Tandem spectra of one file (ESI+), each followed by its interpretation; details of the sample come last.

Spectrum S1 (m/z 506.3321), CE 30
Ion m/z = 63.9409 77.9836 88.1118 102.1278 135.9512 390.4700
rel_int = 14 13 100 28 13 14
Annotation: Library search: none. Formula candidates: C25H48NO9+ (score 0.31, explains 51%). By mass alone: 102.1278 C6H16N+, 88.1118 C5H14N+. RT = 20.5 min

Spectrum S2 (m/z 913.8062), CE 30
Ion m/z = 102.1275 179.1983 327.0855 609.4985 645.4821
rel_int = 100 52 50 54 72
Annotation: Ion formula probably C58H106NO6+. The selected precursor is its M+1 isotope peak. RT = 20.5 min

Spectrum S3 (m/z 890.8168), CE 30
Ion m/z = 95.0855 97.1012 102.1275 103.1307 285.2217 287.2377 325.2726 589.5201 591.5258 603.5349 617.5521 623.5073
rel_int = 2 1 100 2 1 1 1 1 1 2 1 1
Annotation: Ion formula probably C56H108NO6+. RT = 20.5 min

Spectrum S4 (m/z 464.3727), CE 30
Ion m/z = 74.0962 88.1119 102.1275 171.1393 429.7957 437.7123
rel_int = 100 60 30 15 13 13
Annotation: Ion formula probably C28H50NO4+. The spectrum may be mixed. RT = 20.5 min.
Fragment ions: 74.0962: C4H12N+; 88.1119: C5H14N+; 102.1275: C6H16N+

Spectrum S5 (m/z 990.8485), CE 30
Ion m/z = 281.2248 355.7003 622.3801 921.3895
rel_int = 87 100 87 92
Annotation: Ion formula probably C64H112NO6+. Much of the strong signal is not assigned to this ion. RT = 20.5 min

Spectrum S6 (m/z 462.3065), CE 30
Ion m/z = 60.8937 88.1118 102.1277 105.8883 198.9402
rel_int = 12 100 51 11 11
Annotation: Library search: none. Formula candidates: C23H44NO8+ (score 0.39, explains 63%). By mass alone: 102.1277 C6H16N+, 88.1118 C5H14N+. RT = 20.5 min

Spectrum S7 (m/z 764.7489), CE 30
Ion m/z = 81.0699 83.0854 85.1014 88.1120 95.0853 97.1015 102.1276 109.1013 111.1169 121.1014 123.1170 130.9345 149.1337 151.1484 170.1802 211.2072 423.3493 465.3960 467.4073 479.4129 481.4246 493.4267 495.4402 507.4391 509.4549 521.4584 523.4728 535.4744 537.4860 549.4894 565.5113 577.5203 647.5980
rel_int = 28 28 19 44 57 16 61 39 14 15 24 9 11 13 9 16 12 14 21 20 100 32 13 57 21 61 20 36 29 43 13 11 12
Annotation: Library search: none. Formula: undetermined. By mass alone: 123.1170 C9H15+, 121.1014 C9H13+, 111.1169 C8H15+, 109.1013 C8H13+, 102.1276 C6H16N+, 97.1015 C7H13+, 95.0853 C7H11+, 88.1120 C5H14N+, 85.1014 C6H13+, 83.0854 C6H11+, 81.0699 C6H9+. RT = 20.5 min

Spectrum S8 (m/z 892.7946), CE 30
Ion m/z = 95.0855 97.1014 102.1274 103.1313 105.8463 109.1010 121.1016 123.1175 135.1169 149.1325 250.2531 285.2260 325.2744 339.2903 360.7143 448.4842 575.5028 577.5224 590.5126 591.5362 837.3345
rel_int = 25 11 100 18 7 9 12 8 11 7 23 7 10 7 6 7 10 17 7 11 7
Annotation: Ion formula probably C55H106NO7+. This scan alone may not settle the call. The spectrum may be mixed. RT = 20.5 min.
Fragment ions: 95.0855: C7H11+; 97.1014: C7H13+; 109.1010: C8H13+; 121.1016: C9H13+; 123.1175: C9H15+; 135.1169: C10H15+; 149.1325: C11H17+; 250.2531: C17H32N+; 575.5028: C37H67O4+; 590.5126: C37H68NO4+

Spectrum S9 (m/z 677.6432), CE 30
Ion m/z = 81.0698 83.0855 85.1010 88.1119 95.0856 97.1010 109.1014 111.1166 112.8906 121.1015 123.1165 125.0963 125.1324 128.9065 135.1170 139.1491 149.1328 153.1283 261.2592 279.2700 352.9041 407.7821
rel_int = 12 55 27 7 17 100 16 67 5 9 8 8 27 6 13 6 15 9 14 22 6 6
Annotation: Ion formula probably C44H85O4+. RT = 20.5 min.
Fragment ions: 81.0698: C6H9+; 83.0855: C6H11+; 85.1010: C6H13+; 95.0856: C7H11+; 97.1010: C7H13+; 109.1014: C8H13+; 111.1166: C8H15+; 121.1015: C9H13+; 123.1165: C9H15+; 125.0963: C8H13O+; 125.1324: C9H17+; 135.1170: C10H15+; 149.1328: C11H17+

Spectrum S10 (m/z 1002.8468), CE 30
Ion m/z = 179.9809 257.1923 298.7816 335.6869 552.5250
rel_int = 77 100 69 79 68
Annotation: Ion formula probably C65H112NO6+. This scan alone may not settle the call. Much of the strong signal is not assigned to this ion. RT = 20.5 min

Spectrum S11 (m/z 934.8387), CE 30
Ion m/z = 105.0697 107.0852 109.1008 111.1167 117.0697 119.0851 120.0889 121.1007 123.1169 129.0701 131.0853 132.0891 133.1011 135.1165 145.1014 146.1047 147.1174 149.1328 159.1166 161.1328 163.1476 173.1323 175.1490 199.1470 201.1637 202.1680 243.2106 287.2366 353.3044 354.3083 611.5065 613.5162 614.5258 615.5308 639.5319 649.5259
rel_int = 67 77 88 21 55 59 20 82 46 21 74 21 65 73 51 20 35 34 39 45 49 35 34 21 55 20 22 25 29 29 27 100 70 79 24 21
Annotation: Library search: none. Formula: undetermined. By mass alone: 173.1323 C13H17+, 163.1476 C12H19+, 159.1166 C12H15+, 145.1014 C11H13+, 135.1165 C10H15+, 133.1011 C10H13+, 131.0853 C10H11+, 129.0701 C10H9+, 123.1169 C9H15+, 121.1007 C9H13+, 119.0851 C9H11+, 117.0697 C9H9+, 111.1167 C8H15+, 109.1008 C8H13+, 107.0852 C8H11+, 105.0697 C8H9+. The spectrum may be mixed. RT = 20.5 min

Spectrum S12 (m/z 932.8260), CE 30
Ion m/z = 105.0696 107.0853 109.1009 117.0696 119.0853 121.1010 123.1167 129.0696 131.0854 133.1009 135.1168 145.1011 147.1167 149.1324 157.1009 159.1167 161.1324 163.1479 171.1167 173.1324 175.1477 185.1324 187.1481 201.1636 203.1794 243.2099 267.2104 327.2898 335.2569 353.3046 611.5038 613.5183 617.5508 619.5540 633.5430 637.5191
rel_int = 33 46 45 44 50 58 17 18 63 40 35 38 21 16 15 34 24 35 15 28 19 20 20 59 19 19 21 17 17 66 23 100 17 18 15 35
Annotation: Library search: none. Formula: undetermined. By mass alone: 173.1324 C13H17+, 171.1167 C13H15+, 163.1479 C12H19+, 161.1324 C12H17+, 159.1167 C12H15+, 157.1009 C12H13+, 149.1324 C11H17+, 147.1167 C11H15+, 145.1011 C11H13+, 135.1168 C10H15+, 133.1009 C10H13+, 131.0854 C10H11+, 129.0696 C10H9+, 123.1167 C9H15+, 121.1010 C9H13+, 119.0853 C9H11+, 117.0696 C9H9+, 109.1009 C8H13+, 107.0853 C8H11+, 105.0696 C8H9+. The spectrum may be mixed. RT = 20.5 min

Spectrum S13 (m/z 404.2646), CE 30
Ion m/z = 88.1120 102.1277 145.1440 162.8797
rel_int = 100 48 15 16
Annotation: Ion formula probably C20H38NO7+. This scan alone may not settle the call. RT = 20.5 min.
Fragment ions: 88.1120: C5H14N+; 102.1277: C6H16N+

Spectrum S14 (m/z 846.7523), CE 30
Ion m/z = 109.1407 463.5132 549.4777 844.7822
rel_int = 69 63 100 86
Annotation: Ion formula probably C53H100NO6+. This scan alone may not settle the call. RT = 20.5 min

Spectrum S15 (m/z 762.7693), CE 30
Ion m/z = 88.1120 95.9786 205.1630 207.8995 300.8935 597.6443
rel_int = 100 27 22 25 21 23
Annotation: Ion formula probably C50H100NO3+. This scan alone may not settle the call. RT = 20.5 min

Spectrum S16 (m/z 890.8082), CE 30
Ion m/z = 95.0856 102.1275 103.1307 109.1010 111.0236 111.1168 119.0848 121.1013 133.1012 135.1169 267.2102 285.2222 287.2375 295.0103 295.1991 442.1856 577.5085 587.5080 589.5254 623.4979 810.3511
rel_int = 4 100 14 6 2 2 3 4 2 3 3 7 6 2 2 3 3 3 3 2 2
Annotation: Ion formula probably C56H106NO6+. The selected precursor is its M+2 isotope peak. RT = 20.5 min

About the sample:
Source: Caenorhabditis elegans
MS platform: Thermo Orbitrap ID-X Tribrid
Study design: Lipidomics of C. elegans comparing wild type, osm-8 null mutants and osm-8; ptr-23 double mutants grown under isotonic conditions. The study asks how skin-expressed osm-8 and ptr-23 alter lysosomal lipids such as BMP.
Material: whole worms (day 1 adults)
Method: positive mode lipidomics, C18
Genotype: wild type
Medium: NGM plates with OP50, 51 mM NaCl
Time: day 1 adult
Title: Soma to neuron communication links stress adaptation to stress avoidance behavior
